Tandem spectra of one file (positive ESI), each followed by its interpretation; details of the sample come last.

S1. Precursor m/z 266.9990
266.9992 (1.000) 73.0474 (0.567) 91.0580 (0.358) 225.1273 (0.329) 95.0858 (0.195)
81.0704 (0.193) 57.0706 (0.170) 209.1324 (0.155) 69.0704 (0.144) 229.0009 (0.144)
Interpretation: No confident formula. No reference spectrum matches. Observed at 15.5 min.

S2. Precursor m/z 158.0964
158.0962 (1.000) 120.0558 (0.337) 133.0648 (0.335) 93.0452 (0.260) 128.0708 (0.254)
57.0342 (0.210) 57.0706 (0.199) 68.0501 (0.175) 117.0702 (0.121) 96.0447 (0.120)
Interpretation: By mass alone: 117.0702 C9H9+. No confident formula. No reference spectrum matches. Observed at 15.5 min.

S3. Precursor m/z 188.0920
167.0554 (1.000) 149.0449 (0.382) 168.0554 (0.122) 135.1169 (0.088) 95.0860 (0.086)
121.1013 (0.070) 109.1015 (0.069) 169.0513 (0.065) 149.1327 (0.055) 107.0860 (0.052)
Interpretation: Likely siloxane background ion. Observed at 15.5 min.

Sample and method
Source given for the study: environmental samples
Instrument: Q Exactive HF
Preparation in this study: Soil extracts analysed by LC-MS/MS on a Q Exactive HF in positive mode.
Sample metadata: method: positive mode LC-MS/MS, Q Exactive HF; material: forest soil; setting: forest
Dataset: Tuebingen Forest Soil Meta-Metabolome
